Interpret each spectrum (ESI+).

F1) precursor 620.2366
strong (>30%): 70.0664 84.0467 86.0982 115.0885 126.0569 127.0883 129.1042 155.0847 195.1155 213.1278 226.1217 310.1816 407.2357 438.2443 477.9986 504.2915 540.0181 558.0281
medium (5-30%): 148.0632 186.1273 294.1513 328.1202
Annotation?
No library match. Formula: undetermined. Fragments with one fitting formula: 129.1042 C6H13N2O+, 127.0883 C6H11N2O+, 126.0569 C6H8NO2+, 115.0885 C5H11N2O+, 86.0982 C5H12N+, 70.0664 C4H8N+. Often a marker: 86.0982 (leucine or isoleucine immonium), 70.0664 (proline immonium); isomers are possible. It comes off at 180 s.

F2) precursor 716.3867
strong (>30%): 167.0825 [C8H11N2O2+] 185.0931 [C8H13N2O3+] 280.1671 298.1779 365.1479 383.1580 411.2622 478.2320 496.2425 500.3103 514.2534 [C22H36N5O9+] 627.3378 [C28H47N6O10+ loss of C3H7NO2]
medium (5-30%): 157.0979 [C7H13N2O2+] 383.2677 401.1681 468.2484 486.2585 497.2459 501.3138 609.3276 628.3409 716.3858 [precursor]
Identity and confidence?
Ion C31H54N7O12+, likely [M+H]+ of C31H53N7O12; structure open. It comes off at 200 s.

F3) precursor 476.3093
strong (>30%): 89.0602 [C4H9O2+] 133.0866 [C6H13O3+] 177.1131 [C8H17O4+] 229.1555 446.2533 474.2484
medium (5-30%): 70.0659 87.0440 [C4H7O2+] 90.0635 127.0866 134.0889 155.0831 157.1104 169.1086 195.1131 197.1039 [C7H17O6+] 212.1413 214.1313 286.1776 429.2252 447.2570 459.2820 [C20H43O11+ loss of NH3]
Identity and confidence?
Ion formula probably C20H46NO11+. This scan alone may not settle the call. It comes off at 199 s.

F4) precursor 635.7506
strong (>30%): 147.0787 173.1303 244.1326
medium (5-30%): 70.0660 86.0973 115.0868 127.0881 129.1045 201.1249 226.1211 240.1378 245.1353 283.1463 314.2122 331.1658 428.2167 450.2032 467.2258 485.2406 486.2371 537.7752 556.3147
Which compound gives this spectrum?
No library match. Formula: undetermined. Fragments with one fitting formula: 115.0868 C5H11N2O+, 86.0973 C5H12N+, 70.0660 C4H8N+. It comes off at 190 s.

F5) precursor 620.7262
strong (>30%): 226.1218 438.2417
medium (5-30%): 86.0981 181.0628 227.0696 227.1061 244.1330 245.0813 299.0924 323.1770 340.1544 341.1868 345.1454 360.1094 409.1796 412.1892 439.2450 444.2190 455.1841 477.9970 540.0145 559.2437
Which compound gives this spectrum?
Likely inorganic or metal-containing ion. This scan alone may not settle the call. It comes off at 183 s.

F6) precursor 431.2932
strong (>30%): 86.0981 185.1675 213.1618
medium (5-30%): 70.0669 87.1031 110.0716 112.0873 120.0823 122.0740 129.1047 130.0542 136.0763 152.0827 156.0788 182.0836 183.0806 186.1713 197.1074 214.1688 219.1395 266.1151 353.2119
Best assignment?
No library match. Formula: undetermined. Fragments with one fitting formula: 86.0981 C5H12N+, 70.0669 C4H8N+. Often a marker: 86.0981 (leucine or isoleucine immonium); isomers are possible. It comes off at 185 s.

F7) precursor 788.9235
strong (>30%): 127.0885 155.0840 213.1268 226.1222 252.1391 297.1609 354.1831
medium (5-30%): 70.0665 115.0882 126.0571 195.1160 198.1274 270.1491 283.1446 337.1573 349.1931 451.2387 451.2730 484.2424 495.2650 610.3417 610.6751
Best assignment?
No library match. Formula: undetermined. Fragments with one fitting formula: 127.0885 C6H11N2O+, 115.0882 C5H11N2O+, 70.0665 C4H8N+. Often a marker: 70.0665 (proline immonium); isomers are possible. It comes off at 183 s.

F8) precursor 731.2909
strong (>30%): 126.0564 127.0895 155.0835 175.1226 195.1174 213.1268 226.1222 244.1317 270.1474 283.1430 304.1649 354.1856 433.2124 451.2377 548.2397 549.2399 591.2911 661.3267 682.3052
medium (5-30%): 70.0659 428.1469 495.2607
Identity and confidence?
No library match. Tentative formulas, best first: C38H43N4O11+ 0.15. Fragments with one fitting formula: 70.0659 C4H8N+. Often a marker: 70.0659 (proline immonium); isomers are possible. It comes off at 187 s.

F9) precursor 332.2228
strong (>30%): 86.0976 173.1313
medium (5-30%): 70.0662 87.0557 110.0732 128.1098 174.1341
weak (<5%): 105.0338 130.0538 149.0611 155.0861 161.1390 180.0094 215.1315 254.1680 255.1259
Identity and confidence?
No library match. Formula: undetermined. Fragments with one fitting formula: 87.0557 C3H7N2O+, 86.0976 C5H12N+, 70.0662 C4H8N+. Often a marker: 86.0976 (leucine or isoleucine immonium); isomers are possible. It comes off at 195 s.

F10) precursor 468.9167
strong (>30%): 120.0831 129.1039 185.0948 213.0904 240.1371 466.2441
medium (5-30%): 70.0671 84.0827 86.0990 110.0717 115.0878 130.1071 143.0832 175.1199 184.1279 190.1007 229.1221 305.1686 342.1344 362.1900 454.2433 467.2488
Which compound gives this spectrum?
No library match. Formula: undetermined. Fragments with one fitting formula: 129.1039 C6H13N2O+, 115.0878 C5H11N2O+, 84.0827 C5H10N+. It comes off at 193 s.

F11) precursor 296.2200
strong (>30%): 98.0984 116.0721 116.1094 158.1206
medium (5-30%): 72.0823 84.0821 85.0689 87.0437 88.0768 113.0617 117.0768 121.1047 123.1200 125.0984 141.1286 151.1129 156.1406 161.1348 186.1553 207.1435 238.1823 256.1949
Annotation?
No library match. Formula: undetermined. Fragments with one fitting formula: 116.0721 C5H10NO2+, 88.0768 C4H10NO+, 87.0437 C4H7O2+, 84.0821 C5H10N+, 72.0823 C4H10N+. Often a marker: 84.0821 (lysine or pipecolate immonium); isomers are possible. It comes off at 180 s.

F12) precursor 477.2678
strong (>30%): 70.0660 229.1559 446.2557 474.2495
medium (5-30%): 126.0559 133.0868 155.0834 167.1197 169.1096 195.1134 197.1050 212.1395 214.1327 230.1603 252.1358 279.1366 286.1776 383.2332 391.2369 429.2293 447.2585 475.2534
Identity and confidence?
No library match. Formula: undetermined. Fragments with one fitting formula: 167.1197 C9H15N2O+, 70.0660 C4H8N+. Often a marker: 70.0660 (proline immonium); isomers are possible. It comes off at 201 s.

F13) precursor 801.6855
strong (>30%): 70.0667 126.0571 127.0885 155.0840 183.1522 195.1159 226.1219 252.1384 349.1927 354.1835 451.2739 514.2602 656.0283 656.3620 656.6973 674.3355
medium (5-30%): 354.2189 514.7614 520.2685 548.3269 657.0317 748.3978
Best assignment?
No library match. Formula: undetermined. Fragments with one fitting formula: 127.0885 C6H11N2O+, 70.0667 C4H8N+. Often a marker: 70.0667 (proline immonium); isomers are possible. It comes off at 183 s.

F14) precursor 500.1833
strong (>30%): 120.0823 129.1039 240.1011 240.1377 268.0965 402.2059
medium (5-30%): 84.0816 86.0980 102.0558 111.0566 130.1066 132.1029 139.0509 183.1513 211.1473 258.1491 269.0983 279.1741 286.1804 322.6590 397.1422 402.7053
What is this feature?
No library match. Formula: undetermined. Losses from the precursor: H3PO4 to 402.2059. Fragments with one fitting formula: 129.1039 C6H13N2O+, 111.0566 C5H7N2O+, 102.0558 C4H8NO2+, 86.0980 C5H12N+, 84.0816 C5H10N+. Often a marker: 86.0980 (leucine or isoleucine immonium), 84.0816 (lysine or pipecolate immonium); isomers are possible. It comes off at 202 s.

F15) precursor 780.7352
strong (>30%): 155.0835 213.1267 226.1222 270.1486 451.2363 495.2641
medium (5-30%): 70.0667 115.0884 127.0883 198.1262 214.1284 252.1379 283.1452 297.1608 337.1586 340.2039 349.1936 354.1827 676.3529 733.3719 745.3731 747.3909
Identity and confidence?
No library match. Formula: undetermined. Fragments with one fitting formula: 127.0883 C6H11N2O+, 115.0884 C5H11N2O+, 70.0667 C4H8N+. It comes off at 186 s.

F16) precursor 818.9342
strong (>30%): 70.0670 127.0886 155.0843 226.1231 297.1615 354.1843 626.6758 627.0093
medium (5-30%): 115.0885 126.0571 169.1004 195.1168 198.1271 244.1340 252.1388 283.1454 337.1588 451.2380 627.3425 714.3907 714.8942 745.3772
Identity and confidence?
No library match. Formula: undetermined. Fragments with one fitting formula: 115.0885 C5H11N2O+, 70.0670 C4H8N+. Often a marker: 70.0670 (proline immonium); isomers are possible. It comes off at 180 s.

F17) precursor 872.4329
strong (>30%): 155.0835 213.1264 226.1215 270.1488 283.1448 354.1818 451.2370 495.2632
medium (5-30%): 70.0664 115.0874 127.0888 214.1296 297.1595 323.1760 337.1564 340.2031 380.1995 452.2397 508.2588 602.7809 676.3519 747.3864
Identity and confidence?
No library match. Formula: undetermined. Fragments with one fitting formula: 115.0874 C5H11N2O+, 70.0664 C4H8N+. Often a marker: 70.0664 (proline immonium); isomers are possible. It comes off at 189 s.

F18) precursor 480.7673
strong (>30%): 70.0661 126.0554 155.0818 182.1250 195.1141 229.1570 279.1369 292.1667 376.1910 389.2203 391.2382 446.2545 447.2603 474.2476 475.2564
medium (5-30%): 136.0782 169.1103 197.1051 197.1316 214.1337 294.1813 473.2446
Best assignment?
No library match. Formula: undetermined. Fragments with one fitting formula: 70.0661 C4H8N+. Often a marker: 70.0661 (proline immonium); isomers are possible. It comes off at 202 s.

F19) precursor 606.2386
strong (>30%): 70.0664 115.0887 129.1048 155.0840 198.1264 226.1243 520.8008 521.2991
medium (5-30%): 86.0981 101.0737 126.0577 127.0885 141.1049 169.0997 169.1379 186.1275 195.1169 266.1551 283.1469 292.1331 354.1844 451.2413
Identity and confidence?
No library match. Formula: undetermined. Fragments with one fitting formula: 127.0885 C6H11N2O+, 86.0981 C5H12N+, 70.0664 C4H8N+. Often a marker: 86.0981 (leucine or isoleucine immonium), 70.0664 (proline immonium); isomers are possible. It comes off at 180 s.

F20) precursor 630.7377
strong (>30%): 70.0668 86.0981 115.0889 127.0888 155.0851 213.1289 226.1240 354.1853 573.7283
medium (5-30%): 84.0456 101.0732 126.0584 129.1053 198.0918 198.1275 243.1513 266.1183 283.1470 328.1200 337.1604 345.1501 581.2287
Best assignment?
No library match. Formula: undetermined. Fragments with one fitting formula: 86.0981 C5H12N+, 84.0456 C4H6NO+, 70.0668 C4H8N+. Often a marker: 86.0981 (leucine or isoleucine immonium), 84.0456 (glutamate or glutamine fragment), 70.0668 (proline immonium); isomers are possible. It comes off at 179 s.

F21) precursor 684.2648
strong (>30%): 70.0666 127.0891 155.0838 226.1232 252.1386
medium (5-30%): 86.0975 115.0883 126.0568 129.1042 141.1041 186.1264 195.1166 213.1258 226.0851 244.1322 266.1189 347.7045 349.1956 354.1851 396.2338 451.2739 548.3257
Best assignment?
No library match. Formula: undetermined. Fragments with one fitting formula: 141.1041 C7H13N2O+, 126.0568 C6H8NO2+, 115.0883 C5H11N2O+, 86.0975 C5H12N+, 70.0666 C4H8N+. Often a marker: 70.0666 (proline immonium); isomers are possible. It comes off at 182 s.

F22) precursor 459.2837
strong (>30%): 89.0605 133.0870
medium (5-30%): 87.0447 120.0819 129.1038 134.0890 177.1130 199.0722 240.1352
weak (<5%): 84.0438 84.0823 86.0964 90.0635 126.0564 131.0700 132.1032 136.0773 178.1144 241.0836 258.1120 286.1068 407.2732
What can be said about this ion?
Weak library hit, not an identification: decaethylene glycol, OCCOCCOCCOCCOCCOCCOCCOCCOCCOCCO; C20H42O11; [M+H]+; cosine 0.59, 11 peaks. Formula: undetermined. Fragments with one fitting formula: 89.0605 C4H9O2+, 87.0447 C4H7O2+. Often a marker: 89.0605 (polyethylene glycol unit); isomers are possible. It comes off at 198 s.

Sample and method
Organism: Homo sapiens
MS platform: maXis
Time: time point 8
Treatment: after tooth brushing
Material: saliva
Extract: methanol
Dataset: SEED - Saliva Metabolomics
